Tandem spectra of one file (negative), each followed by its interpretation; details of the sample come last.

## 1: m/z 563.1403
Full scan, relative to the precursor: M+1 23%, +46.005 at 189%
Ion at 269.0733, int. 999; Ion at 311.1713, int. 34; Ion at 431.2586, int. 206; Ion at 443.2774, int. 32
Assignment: The ion is C26H27O14-. This scan alone may not settle the call. Much of the strong signal is not assigned to this ion. Eluted at 46.9 min. Collision energy 35.

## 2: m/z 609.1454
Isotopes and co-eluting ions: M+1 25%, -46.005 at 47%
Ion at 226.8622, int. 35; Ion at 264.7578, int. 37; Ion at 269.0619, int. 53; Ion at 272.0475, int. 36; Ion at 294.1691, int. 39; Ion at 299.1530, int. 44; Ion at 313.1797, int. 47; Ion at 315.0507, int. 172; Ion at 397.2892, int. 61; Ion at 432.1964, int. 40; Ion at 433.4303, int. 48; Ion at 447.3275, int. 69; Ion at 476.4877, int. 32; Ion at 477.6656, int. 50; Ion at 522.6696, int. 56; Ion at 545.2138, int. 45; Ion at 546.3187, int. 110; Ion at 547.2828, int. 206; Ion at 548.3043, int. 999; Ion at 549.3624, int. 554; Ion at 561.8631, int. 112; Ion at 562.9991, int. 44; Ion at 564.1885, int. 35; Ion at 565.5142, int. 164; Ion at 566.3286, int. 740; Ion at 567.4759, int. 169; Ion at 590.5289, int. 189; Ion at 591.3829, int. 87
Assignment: Tentative composition C27H29O16-. Much of the strong signal is not assigned to this ion. Eluted at 46.9 min. Collision energy 35.

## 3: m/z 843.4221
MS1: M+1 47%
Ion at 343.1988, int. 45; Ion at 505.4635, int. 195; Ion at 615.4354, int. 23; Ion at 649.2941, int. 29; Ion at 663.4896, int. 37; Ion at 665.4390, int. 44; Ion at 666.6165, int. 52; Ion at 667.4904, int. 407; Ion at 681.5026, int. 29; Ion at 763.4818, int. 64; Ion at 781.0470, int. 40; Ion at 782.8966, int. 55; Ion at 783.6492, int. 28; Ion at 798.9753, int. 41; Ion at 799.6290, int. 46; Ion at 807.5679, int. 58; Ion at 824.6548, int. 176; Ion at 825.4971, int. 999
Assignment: Tentative composition C38H67O20-. Much of the strong signal is not assigned to this ion. Eluted at 47.0 min. Collision energy 35.

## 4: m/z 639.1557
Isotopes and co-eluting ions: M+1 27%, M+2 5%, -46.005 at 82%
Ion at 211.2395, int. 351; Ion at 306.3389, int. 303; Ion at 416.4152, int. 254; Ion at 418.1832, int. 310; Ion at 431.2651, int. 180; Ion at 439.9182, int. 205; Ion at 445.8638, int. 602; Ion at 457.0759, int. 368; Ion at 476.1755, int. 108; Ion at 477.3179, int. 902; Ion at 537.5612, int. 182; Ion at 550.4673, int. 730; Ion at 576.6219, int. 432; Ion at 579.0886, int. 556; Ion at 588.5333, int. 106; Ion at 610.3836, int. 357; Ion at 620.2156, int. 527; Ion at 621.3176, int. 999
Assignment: Tentative composition C28H31O17-. Much of the strong signal is not assigned to this ion. Eluted at 47.0 min. Collision energy 35.

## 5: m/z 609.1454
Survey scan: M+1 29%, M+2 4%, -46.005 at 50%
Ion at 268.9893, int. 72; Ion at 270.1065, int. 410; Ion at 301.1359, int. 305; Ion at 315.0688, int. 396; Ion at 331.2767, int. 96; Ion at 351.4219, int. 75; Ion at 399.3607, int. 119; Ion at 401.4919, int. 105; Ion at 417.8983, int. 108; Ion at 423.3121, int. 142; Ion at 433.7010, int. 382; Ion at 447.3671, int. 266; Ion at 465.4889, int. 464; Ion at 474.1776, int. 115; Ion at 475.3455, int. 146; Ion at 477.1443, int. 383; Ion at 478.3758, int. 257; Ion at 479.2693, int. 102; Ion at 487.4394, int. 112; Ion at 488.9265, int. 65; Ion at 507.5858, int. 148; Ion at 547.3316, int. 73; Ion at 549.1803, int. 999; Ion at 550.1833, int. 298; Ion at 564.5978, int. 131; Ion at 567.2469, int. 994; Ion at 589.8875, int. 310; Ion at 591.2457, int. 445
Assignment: The ion is C27H29O16-. This scan alone may not settle the call. Much of the strong signal is not assigned to this ion. Eluted at 47.0 min. Collision energy 35.

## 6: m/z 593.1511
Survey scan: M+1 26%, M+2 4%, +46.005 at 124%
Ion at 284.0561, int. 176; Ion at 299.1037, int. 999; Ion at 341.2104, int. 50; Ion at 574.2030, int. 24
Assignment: Tentative composition C27H29O15-. This scan alone may not settle the call. Much of the strong signal is not assigned to this ion. Eluted at 47.1 min. Collision energy 35.

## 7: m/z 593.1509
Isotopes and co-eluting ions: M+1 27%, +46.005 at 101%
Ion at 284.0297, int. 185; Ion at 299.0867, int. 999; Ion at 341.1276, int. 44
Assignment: Tentative composition C27H29O15-. Eluted at 47.1 min. Collision energy 35.

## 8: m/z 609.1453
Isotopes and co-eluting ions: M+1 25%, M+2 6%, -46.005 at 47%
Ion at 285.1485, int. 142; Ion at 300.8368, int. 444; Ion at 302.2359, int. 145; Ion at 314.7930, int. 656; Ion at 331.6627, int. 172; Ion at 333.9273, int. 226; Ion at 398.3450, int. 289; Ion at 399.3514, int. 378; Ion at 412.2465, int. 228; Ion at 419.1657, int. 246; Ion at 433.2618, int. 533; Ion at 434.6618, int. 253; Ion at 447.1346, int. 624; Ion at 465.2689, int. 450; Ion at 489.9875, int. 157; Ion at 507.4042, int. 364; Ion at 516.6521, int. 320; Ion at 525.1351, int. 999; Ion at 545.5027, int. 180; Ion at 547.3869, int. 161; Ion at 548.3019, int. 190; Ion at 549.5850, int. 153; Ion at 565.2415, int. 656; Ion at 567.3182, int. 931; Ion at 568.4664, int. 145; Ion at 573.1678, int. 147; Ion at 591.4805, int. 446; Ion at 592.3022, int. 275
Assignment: Tentative composition C27H29O16-. Much of the strong signal is not assigned to this ion. Eluted at 47.1 min. Collision energy 35.

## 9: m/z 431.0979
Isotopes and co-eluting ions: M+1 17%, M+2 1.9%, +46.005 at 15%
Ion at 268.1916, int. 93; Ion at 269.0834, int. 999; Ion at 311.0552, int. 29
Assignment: Tentative composition C21H19O10-. This scan alone may not settle the call. Eluted at 47.2 min. Collision energy 35.

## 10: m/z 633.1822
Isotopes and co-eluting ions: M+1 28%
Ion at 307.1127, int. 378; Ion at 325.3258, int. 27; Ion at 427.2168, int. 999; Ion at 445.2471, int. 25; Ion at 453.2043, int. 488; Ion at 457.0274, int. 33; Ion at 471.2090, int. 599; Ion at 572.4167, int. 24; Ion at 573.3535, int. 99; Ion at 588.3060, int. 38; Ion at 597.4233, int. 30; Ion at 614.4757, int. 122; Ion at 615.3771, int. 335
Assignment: Ranked ion formulas (unconfirmed): C22H39N2O15P2-, score 0.13. Eluted at 47.2 min. Collision energy 35.

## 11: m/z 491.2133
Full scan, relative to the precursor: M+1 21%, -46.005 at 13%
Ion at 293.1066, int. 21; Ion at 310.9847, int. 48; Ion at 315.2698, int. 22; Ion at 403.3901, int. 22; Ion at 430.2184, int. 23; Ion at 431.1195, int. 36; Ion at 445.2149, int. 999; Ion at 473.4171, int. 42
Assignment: Tentative composition C22H35O12-. Eluted at 47.2 min. Collision energy 35.

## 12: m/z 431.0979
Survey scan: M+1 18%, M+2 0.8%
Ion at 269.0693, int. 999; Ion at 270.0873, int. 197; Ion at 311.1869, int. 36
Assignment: Tentative composition C21H19O10-. This scan alone may not settle the call. Eluted at 47.3 min. Collision energy 35.

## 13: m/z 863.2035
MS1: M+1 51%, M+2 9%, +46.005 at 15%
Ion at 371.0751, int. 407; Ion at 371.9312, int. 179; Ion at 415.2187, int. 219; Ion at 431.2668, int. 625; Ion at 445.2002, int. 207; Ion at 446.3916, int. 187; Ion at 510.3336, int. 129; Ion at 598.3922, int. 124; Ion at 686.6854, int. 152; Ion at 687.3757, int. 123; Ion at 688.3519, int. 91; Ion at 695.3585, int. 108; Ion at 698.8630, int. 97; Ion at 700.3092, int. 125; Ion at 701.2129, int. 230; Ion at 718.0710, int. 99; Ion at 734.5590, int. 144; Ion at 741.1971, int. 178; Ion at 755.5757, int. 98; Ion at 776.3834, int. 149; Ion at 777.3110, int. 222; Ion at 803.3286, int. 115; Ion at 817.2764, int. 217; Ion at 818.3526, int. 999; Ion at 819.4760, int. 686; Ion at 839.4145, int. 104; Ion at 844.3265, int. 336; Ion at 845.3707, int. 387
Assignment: Tentative composition C42H39O20-. Much of the strong signal is not assigned to this ion. Eluted at 47.3 min. Collision energy 35.

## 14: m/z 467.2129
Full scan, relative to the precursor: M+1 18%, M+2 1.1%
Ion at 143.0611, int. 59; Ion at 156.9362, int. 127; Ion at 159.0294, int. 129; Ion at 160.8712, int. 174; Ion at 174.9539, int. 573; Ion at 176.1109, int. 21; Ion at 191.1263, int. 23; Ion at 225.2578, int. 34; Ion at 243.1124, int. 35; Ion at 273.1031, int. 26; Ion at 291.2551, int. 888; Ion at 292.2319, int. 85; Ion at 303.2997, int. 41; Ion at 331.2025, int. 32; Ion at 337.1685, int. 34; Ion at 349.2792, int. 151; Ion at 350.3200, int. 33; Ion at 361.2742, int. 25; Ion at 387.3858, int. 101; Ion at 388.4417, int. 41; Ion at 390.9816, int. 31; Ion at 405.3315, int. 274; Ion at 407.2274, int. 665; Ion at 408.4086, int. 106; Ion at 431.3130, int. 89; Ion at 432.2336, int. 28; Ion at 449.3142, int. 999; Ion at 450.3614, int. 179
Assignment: Tentative composition C20H35O12-. Much of the strong signal is not assigned to this ion. Eluted at 47.4 min. Collision energy 35.

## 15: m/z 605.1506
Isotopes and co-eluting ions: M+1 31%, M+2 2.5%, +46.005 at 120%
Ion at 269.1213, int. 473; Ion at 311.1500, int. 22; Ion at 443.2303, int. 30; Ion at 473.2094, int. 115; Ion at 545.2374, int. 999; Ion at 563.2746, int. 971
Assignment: Tentative composition C28H29O15-. This scan alone may not settle the call. Much of the strong signal is not assigned to this ion. Eluted at 47.4 min. Collision energy 35.

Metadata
Listed for the study as a whole: Petroselinum crispum, blank sample
Instrument: LTQ-FT (Thermo Fisher Scientific)
Run details: tissue: shoot; organism: Petroselinum crispum; treatment: cultivation shelf grown; cultivar: Paramount
Title: LC-MS analysis of parsley
